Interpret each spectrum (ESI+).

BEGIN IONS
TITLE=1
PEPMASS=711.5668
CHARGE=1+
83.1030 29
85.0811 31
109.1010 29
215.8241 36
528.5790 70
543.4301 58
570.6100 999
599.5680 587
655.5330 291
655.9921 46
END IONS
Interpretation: Tentative formulas, best first: C42H80O6P+ (39% of fragment height). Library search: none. tR 1997 s.

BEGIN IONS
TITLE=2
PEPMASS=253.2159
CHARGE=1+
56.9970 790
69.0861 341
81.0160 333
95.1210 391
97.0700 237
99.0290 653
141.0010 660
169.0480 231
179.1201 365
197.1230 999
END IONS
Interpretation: Formula: undetermined. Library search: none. tR 1997 s.

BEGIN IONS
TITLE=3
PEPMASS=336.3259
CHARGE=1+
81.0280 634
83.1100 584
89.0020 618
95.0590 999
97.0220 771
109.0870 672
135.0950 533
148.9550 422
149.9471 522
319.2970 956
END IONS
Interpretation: Formula: undetermined. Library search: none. tR 1998 s.

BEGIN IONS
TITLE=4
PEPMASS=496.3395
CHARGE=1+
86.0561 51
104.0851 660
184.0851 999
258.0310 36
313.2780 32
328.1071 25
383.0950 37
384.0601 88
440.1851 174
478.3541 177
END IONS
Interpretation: Tentative composition C24H51NO7P+. A better scan would help confirm this. tR 1998 s.

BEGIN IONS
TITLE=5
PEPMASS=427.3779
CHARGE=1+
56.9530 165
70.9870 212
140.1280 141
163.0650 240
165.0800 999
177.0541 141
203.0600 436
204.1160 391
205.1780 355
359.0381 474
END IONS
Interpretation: The ion is C26H51O4+. A better scan would help confirm this. Some main peaks are unassigned, so the spectrum may be mixed. tR 1998 s.

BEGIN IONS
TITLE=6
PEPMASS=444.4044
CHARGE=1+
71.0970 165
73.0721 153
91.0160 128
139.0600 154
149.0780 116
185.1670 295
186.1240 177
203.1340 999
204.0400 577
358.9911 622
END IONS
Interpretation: The ion is C26H54NO4+. A better scan would help confirm this. Some main peaks are unassigned, so the spectrum may be mixed. tR 1998 s.

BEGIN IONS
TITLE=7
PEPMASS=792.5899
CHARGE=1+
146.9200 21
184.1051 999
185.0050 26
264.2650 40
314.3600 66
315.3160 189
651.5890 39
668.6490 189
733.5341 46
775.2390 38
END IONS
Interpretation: Tentative composition C46H83NO7P+. Some main peaks are unassigned, so the spectrum may be mixed. tR 1998 s.

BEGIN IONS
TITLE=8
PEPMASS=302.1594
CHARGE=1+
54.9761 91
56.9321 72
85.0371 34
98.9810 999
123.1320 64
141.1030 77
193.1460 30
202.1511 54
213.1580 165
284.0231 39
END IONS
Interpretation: The ion is C14H24NO6+. A better scan would help confirm this. Some main peaks are unassigned, so the spectrum may be mixed. tR 1999 s.

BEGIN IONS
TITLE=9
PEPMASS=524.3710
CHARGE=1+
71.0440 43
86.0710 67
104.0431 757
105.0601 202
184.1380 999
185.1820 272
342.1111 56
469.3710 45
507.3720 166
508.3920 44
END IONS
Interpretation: Tentative composition C26H55NO7P+. Some main peaks are unassigned, so the spectrum may be mixed. tR 1999 s.

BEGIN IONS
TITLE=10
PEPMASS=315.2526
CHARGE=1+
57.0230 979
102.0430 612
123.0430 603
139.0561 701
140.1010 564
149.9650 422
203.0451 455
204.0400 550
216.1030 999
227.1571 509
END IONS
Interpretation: The ion is C18H35O4+. A better scan would help confirm this. Some main peaks are unassigned, so the spectrum may be mixed. tR 1999 s.

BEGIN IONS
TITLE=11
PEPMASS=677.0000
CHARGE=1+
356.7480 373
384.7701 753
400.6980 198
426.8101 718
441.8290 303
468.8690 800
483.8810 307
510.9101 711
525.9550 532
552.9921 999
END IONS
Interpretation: Likely inorganic or metal-containing ion. Estimated probability 0.65. tR 1999 s.

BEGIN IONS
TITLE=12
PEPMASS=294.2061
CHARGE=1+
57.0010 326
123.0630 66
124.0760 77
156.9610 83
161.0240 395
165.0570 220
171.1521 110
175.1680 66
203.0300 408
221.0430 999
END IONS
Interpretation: Tentative composition C17H28NO3+. Some main peaks are unassigned, so the spectrum may be mixed. tR 1999 s.

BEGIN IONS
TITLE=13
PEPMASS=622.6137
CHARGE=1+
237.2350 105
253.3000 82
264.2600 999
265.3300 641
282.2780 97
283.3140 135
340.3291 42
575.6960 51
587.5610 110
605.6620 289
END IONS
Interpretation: The ion is C40H80NO3+. A better scan would help confirm this. Some main peaks are unassigned, so the spectrum may be mixed. tR 1999 s.

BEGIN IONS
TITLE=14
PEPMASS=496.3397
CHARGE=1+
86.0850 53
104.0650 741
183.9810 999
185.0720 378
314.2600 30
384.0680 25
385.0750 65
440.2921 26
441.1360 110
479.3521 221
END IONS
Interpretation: Tentative composition C24H51NO7P+. tR 2000 s.

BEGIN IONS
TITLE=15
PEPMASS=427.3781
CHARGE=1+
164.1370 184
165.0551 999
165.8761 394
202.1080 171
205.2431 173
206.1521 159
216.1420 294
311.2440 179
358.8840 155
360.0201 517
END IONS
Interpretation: Tentative composition C26H51O4+. Some main peaks are unassigned, so the spectrum may be mixed. tR 2000 s.

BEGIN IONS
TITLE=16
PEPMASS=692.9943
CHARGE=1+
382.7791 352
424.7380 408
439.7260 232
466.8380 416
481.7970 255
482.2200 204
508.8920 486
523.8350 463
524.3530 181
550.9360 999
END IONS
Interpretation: Likely inorganic or metal-containing ion. Estimated probability 0.65. tR 2000 s.

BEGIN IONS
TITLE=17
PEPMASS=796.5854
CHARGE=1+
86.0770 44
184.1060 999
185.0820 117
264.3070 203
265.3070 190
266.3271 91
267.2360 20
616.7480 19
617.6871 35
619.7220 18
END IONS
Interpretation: Tentative composition C45H83NO8P+. Some main peaks are unassigned, so the spectrum may be mixed. tR 2000 s.

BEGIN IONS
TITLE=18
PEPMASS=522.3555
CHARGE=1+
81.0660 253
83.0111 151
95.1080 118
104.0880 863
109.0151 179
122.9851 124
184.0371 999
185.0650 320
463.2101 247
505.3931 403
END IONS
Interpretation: Tentative composition C26H53NO7P+. Some main peaks are unassigned, so the spectrum may be mixed. tR 2000 s.

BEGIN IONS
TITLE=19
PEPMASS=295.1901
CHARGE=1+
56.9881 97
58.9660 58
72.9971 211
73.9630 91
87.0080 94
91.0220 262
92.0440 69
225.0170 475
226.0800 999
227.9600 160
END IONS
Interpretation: Likely siloxane background ion. A better scan would help confirm this. Estimated probability 0.93. tR 2000 s.

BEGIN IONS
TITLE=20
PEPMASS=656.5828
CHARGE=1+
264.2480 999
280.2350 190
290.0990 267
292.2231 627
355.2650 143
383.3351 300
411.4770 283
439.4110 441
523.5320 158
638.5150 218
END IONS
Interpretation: Tentative composition C39H78NO6+. tR 2000 s.

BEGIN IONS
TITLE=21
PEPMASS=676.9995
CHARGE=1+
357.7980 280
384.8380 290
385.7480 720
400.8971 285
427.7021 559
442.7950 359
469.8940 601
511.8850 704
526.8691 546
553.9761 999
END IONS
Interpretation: Likely inorganic or metal-containing ion. Estimated probability 0.65. tR 2001 s.

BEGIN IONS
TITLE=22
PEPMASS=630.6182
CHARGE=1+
250.3091 94
252.2550 60
262.2531 999 C18H32N+
262.9821 19
264.2550 668
280.2690 156
282.2680 105
368.4001 20
600.6480 35
612.7010 76
END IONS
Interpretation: Probably Cer 42:2;O2, C42H81NO3, as [M+H-H2O]+. Estimated probability 0.88. tR 2002 s.

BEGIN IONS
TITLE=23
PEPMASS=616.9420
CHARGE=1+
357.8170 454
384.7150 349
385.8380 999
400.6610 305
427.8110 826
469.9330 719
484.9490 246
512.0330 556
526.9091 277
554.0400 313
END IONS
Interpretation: Likely inorganic or metal-containing ion. Estimated probability 0.65. tR 2003 s.

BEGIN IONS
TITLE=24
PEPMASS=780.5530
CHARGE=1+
70.9690 19
125.0010 20
146.9420 436
183.9921 999 C7H5O4P+•
264.1780 33
465.1511 39
524.3590 18
575.5330 352
597.4821 997 C32H70O7P+
721.5200 547
END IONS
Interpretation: The ion is C44H79NO8P+. Likely class: Glycerophospholipids. A better scan would help confirm this. Estimated probability 0.98. tR 2003 s.

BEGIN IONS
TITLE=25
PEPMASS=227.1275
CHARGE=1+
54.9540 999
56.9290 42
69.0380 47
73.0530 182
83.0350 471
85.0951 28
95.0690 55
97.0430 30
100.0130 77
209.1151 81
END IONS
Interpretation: The ion is C12H19O4+. A better scan would help confirm this. Some main peaks are unassigned, so the spectrum may be mixed. tR 2003 s.

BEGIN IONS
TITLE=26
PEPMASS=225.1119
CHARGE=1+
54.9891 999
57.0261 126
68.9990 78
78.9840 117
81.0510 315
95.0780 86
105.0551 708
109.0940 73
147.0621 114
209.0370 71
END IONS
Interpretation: The ion is C12H17O4+. A better scan would help confirm this. tR 2003 s.

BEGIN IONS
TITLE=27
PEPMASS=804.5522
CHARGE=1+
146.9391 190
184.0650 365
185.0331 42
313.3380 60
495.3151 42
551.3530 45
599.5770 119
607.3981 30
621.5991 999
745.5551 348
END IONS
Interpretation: The ion is C44H80NNaO8P+. A better scan would help confirm this. tR 2003 s.

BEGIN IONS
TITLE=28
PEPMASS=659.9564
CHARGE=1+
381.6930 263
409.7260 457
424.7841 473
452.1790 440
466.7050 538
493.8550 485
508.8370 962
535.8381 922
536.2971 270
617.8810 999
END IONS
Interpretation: Likely inorganic or metal-containing ion. Estimated probability 0.65. tR 2003 s.

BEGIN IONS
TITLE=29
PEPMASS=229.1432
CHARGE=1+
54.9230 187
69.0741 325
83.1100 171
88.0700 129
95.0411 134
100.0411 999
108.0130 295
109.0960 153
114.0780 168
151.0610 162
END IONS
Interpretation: Formula: undetermined. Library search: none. tR 2003 s.

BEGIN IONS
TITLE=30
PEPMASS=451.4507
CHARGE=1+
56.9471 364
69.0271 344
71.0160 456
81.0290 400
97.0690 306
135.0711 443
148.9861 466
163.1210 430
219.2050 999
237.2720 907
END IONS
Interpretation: Tentative composition C30H59O2+. Some main peaks are unassigned, so the spectrum may be mixed. tR 2004 s.

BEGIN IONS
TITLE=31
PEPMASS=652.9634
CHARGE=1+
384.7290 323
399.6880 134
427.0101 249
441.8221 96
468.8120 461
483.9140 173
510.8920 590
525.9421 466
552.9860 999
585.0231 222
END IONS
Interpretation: Likely inorganic or metal-containing ion. Estimated probability 0.65. tR 2004 s.

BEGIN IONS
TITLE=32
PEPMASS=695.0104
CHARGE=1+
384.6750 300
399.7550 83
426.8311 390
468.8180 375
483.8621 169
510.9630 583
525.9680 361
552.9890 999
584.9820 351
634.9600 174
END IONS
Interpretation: Likely inorganic or metal-containing ion. Estimated probability 0.65. tR 2004 s.

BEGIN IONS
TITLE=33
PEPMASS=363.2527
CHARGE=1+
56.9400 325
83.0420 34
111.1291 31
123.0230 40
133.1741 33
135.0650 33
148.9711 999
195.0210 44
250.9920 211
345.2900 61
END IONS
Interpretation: Tentative composition C22H35O4+. A better scan would help confirm this. Some main peaks are unassigned, so the spectrum may be mixed. tR 2004 s.

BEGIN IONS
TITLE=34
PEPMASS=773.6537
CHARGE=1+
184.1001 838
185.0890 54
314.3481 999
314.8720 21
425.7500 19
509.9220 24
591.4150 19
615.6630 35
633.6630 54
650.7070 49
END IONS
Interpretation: Tentative composition C44H90N2O6P+. A better scan would help confirm this. Some main peaks are unassigned, so the spectrum may be mixed. tR 2004 s.

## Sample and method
Species: Homo sapiens
Mass spectrometer: Orbitrap Eclipse
Preparation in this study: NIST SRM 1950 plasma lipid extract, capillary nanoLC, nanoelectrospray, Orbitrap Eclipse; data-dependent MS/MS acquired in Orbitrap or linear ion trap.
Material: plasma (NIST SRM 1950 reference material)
Method: MS/MS in quadrupole linear ion trap
Dataset: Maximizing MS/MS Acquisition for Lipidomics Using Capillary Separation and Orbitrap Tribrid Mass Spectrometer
